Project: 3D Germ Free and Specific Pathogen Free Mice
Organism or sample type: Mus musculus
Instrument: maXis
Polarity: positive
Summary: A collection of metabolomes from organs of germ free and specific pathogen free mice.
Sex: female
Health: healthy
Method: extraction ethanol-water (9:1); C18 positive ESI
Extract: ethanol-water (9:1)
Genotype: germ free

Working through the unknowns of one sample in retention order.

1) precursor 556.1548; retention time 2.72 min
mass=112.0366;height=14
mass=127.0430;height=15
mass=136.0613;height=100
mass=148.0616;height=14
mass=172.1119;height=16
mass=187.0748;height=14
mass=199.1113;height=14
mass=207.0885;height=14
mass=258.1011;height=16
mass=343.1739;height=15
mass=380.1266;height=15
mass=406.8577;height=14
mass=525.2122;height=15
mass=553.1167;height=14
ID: Tentative composition C20H27N7O10P+.
Peak formulas, by exact mass: 148.0616 C6H6N5+; 172.1119 C12H14N+
Candidates for C20H26N7O10P [M+H]+, with the chance of each: Cc1cn(C2CC(OP(=O)(O)OCC3OC(n4cnc5c(N)ncnc54)CC3O)C(CO)O2)c(=O)[nH]c1=O 0.46; none of these 0.54

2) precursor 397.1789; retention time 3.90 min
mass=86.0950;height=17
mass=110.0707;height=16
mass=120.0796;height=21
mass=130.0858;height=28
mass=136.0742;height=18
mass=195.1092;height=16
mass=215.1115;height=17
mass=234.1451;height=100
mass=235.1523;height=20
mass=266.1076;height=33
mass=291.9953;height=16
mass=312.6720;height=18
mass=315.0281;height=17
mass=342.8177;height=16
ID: Small ions: 110.0707 C5H8N3+. Possible markers: 110.0707 (histidine immonium).

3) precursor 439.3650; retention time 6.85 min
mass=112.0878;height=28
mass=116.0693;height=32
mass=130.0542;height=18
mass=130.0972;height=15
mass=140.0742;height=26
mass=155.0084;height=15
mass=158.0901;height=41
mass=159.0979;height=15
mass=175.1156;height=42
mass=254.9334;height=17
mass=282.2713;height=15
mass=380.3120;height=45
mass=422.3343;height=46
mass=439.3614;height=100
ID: The ion is C24H47N4O3+.

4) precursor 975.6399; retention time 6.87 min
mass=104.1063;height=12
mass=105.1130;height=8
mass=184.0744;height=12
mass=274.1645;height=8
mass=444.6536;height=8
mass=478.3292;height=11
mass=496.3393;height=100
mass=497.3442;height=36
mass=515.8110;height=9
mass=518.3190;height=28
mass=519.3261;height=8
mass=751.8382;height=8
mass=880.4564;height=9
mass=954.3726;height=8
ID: Small ions: 105.1130 C3H13N4+, 104.1063 C5H14NO+.

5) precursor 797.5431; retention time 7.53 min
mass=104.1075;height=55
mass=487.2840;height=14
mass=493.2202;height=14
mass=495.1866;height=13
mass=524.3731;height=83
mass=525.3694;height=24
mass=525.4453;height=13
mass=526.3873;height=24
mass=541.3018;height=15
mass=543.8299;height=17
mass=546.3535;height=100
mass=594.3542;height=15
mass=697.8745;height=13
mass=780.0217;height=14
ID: Small ions: 104.1075 C5H14NO+. Possible markers: 104.1075 (choline).

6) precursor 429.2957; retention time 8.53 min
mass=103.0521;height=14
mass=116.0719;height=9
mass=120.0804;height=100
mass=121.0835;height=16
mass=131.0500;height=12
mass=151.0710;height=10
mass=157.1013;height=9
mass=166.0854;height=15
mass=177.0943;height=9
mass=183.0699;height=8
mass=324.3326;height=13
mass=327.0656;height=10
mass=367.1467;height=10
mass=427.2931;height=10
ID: Small ions: 157.1013 C12H13+, 120.0804 C8H10N+. Possible markers: 120.0804 (phenylalanine immonium).

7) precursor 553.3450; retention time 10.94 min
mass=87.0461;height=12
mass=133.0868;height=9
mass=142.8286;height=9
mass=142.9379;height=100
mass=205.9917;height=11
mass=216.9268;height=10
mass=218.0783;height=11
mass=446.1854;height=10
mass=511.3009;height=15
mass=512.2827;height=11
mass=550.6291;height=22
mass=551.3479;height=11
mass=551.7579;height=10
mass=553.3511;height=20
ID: Precursor loses C3H6 to 511.3009. Small ions: 133.0868 C6H13O3+.
